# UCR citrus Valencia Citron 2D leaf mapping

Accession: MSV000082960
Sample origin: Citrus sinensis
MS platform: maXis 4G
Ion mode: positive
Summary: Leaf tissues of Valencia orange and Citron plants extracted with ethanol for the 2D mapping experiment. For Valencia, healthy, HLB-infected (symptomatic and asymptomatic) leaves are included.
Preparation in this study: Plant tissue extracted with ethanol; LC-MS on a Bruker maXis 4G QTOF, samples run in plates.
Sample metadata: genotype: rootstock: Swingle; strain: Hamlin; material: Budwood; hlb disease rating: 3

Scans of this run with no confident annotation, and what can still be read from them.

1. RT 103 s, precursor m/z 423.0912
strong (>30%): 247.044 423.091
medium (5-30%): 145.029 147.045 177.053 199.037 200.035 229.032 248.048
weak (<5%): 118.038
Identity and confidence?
Likely formula C17H20O11 ([M+Na]+, ion C17H20NaO11+).
Structure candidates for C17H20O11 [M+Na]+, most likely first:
- COc1cc(C=CC(=O)OC(C(=O)O)C(O)C(OC)C(O)C(=O)O)ccc1O, p=20%
- something else, p=80%

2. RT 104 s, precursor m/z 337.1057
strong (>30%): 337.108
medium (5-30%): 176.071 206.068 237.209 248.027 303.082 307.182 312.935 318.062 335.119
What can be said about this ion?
Best ion formula, uncertain: C18H18NaO5+. This scan alone may not settle the call.

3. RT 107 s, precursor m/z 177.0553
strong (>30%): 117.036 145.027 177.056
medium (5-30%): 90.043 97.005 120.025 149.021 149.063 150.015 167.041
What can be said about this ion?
Best ion formula, uncertain: C10H9O3+. May be an in-source fragment.

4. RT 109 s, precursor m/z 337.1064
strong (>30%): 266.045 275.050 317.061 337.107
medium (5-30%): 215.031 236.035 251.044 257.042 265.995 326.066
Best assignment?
Best ion formula, uncertain: C18H18NaO5+. This scan alone may not settle the call. Much of the strong signal is not assigned to this ion.

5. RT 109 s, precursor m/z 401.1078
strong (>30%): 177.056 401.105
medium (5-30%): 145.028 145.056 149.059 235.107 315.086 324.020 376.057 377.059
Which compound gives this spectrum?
The ion is C17H21O11+. This scan alone may not settle the call.

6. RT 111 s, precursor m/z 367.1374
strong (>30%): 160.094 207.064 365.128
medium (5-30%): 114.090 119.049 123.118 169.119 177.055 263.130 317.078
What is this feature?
Fragments with one fitting formula: 123.118 C9H15+.

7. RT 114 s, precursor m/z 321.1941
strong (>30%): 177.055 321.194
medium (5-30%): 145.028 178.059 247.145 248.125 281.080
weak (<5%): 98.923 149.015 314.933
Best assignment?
Likely formula C16H24N4O3 ([M+H]+, ion C16H25N4O3+). This scan alone may not settle the call.
Structure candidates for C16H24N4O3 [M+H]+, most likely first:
- COc1cc(C=CC(=O)NCCCCCNC(=N)N)ccc1O (in silico), p=16%
- something else, p=84%

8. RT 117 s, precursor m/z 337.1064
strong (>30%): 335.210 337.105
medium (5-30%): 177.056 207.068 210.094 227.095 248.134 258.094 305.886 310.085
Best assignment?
Best ion formula, uncertain: C18H18NaO5+. This scan alone may not settle the call.

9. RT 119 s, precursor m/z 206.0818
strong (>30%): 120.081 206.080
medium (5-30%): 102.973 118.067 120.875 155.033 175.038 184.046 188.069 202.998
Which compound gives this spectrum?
Mass differences fit C3H2O3 to 120.081. Best ion formula, uncertain: C11H12NO3+. May be an in-source fragment.

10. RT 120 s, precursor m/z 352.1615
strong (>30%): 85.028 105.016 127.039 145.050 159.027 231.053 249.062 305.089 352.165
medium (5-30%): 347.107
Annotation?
Likely formula C14H22O9 ([M+NH4]+, ion C14H26NO9+).

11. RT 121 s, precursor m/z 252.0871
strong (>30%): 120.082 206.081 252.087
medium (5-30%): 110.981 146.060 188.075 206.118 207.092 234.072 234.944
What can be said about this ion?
Mass differences fit CH2O2 to 206.081. Likely formula C12H13NO5 ([M+H]+, ion C12H14NO5+).

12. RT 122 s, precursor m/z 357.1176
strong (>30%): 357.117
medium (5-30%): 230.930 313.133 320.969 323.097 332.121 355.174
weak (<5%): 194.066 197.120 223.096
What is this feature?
Best ion formula, uncertain: C14H22NaO9+. This scan alone may not settle the call.

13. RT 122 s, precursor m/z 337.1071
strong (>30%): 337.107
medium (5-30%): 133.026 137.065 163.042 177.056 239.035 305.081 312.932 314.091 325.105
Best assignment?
Mass differences fit CH4O to 305.081. Peaks explained: 305.081 C19H13O4+, 177.056 C10H9O3+. Best ion formula, uncertain: C20H17O5+.

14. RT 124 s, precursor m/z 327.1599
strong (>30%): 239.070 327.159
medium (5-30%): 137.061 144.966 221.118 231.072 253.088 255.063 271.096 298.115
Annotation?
Mass differences fit C4H8 to 271.096. Fragment formulas: 271.096 C16H15O4+, 255.063 C15H11O4+, 239.070 C15H11O3+, 221.118 C13H17O3+. Best ion formula, uncertain: C20H23O4+.

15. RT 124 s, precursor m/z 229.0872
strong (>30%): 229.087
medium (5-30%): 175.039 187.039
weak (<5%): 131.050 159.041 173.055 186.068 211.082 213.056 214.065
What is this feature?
Mass differences fit C3H6 to 187.039. Likely formula C14H12O3 ([M+H]+, ion C14H13O3+). Likely class: Coumarins and derivatives. This scan alone may not settle the call.
Structure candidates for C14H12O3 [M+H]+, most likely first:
- Seselin, CC1(C)C=Cc2c(ccc3ccc(=O)oc23)O1, p=8%
- angenomalin, C=C(C)C1Cc2c(ccc3ccc(=O)oc23)O1, p=7%
- something else, p=85%

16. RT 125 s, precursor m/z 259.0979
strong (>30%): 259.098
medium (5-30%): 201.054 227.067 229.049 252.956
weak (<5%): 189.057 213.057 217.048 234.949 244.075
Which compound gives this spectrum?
Mass differences fit C2H6O to 213.057. Best ion formula, uncertain: C15H15O4+.

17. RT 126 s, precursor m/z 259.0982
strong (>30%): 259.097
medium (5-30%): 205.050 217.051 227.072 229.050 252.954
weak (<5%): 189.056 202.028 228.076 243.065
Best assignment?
Mass differences fit CH4O to 227.072, C3H6 to 217.051. Best ion formula, uncertain: C15H15O4+.

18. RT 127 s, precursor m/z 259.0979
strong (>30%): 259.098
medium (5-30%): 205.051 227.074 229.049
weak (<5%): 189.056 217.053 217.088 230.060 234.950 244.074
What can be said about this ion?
Mass differences fit C2H2O to 217.088. Fragments: 229.049 C13H9O4+, 189.056 C11H9O3+. Best ion formula, uncertain: C15H15O4+. May be an in-source fragment.

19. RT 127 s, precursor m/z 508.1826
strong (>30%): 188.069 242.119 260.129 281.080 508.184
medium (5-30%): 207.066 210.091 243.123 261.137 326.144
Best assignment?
Fragment formulas: 326.144 C12H24NO9+, 281.080 C17H13O4+, 260.129 C15H18NO3+, 242.119 C15H16NO2+, 210.091 C14H12NO+, 188.069 C11H10NO2+. Likely formula C24H29NO11 ([M+H]+, ion C24H30NO11+). Likely class: Quinolines and derivatives.

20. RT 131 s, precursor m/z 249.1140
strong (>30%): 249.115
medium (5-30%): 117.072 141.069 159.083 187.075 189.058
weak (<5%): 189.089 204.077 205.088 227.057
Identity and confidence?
Mass differences fit C5H8O4 to 117.072.

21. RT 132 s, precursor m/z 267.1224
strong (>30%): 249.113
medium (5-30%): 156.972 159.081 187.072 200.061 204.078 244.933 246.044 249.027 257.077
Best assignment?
Likely formula C14H18O5 ([M+H]+, ion C14H19O5+). This scan alone may not settle the call.

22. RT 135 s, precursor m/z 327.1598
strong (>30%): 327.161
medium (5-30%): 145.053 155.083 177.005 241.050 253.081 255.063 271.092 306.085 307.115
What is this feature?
The ion is C20H23O4+. This scan alone may not settle the call.

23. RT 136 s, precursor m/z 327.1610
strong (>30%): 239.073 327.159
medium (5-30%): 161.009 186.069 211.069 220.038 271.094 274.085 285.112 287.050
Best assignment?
Mass differences fit C3H6 to 285.112. The ion is C20H23O4+. This scan alone may not settle the call. Much of the strong signal is not assigned to this ion.

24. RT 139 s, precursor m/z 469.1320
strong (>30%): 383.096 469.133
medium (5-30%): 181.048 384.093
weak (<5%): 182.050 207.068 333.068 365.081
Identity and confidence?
Best ion formula, uncertain: C19H26NaO12+. This scan alone may not settle the call.
Structure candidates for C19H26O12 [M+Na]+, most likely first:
- COc1cc(C(=O)OCC2OC(OC(C)(C)C(=O)O)C(O)C(O)C2O)cc(OC)c1O, p=11%
- something else, p=89%

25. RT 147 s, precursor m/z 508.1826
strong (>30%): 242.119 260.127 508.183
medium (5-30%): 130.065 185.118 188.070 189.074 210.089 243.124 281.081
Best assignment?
Likely formula C24H29NO11 ([M+H]+, ion C24H30NO11+). This scan alone may not settle the call.

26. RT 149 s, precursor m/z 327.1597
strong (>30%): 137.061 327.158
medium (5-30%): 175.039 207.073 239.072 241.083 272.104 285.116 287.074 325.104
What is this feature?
Main product ions: 239.072 C15H11O3+, 137.061 C8H9O2+. Best ion formula, uncertain: C20H23O4+.

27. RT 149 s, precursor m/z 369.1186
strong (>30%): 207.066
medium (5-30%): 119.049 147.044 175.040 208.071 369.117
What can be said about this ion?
Mass differences fit C6H10O5 to 207.066. Tentatively COc1cc(C=CC(=O)OC2C(CO)OC(O)C(O)C2O)cc(OC)c1O or a related isomer (C17H22O10, [M+H-H2O]+).

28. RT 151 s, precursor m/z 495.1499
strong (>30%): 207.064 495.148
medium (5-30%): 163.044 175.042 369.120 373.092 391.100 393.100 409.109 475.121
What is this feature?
Best ion formula, uncertain: C23H27O12+.

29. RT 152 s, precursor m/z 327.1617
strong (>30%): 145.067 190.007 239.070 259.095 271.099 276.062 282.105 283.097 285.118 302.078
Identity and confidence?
Mass differences fit C4H8 to 271.099. Best ion formula, uncertain: C20H23O4+. This scan alone may not settle the call. Much of the strong signal is not assigned to this ion.

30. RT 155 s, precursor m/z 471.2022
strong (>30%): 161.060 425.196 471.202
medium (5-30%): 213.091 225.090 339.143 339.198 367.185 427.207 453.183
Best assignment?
Mass differences fit CH2O2 to 425.196. Fragment formulas: 425.196 C25H29O6+, 213.091 C14H13O2+, 161.060 C10H9O2+. Tentatively Limonin, CC1(C)OC2CC(=O)OCC23C1CC(=O)C1(C)C3CCC2(C)C(c3ccoc3)OC(=O)C3OC321 (C26H30O8, [M+H]+).
Structure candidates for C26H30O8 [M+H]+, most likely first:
- Limonin, CC1(C)OC2CC(=O)OCC23C1CC(=O)C1(C)C3CCC2(C)C(c3ccoc3)OC(=O)C3OC321, p=57%
- CC1(C)OC2CC(=O)OCC23C1CC(=O)C1(C)C3CCC2(C)C(c3ccco3)OC(=O)C3OC321, p=11%
- CC1(C)OC2CCC(=O)OC23C1CC(=O)C1(C)C3CCC2(C)C(c3ccoc3)OC(=O)C3OC321, p=8%
- CC1(O)CC2CC(=O)OCC23C1CC(=O)C1(C)C3CCC2(C)C(c3ccoc3)OC(=O)C3OC321, p=7%
- CC1(C)OC2CC(=O)OCC23C1C(=O)CC1(C)C3CCC2(C)C(c3ccoc3)OC(=O)C3OC321, p=5%
- something else, p=12%

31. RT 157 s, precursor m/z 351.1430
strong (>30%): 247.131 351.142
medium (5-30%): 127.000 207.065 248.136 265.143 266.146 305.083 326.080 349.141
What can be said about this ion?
Mass differences fit C3H2O3 to 265.143. Likely formula C16H24O7 ([M+Na]+, ion C16H24NaO7+). This scan alone may not settle the call.

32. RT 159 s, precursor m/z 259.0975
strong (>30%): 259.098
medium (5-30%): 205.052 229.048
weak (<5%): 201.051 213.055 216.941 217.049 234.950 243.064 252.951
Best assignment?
Mass differences fit C3H6 to 217.049, C2H6O to 213.055. Peaks explained: 243.064 C14H11O4+, 229.048 C13H9O4+, 217.049 C12H9O4+, 213.055 C13H9O3+. Likely formula C15H14O4 ([M+H]+, ion C15H15O4+).

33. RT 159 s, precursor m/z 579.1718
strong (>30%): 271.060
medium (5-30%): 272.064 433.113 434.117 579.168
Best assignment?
Mass differences fit C6H10O4 to 433.113. Tentatively Isorhoifolin, CC1OC(OCC2OC(Oc3cc(O)c4c(=O)cc(-c5ccc(O)cc5)oc4c3)C(O)C(O)C2O)C(O)C(O)C1O or a related isomer (C27H30O14, [M+H]+).
Structure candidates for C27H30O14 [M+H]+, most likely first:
- Isorhoifolin, CC1OC(OCC2OC(Oc3cc(O)c4c(=O)cc(-c5ccc(O)cc5)oc4c3)C(O)C(O)C2O)C(O)C(O)C1O, p=68%
- something else, p=32%

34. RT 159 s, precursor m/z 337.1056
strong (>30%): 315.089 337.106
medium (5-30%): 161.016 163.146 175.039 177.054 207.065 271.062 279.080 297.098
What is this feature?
Best ion formula, uncertain: C18H18NaO5+. This scan alone may not settle the call.
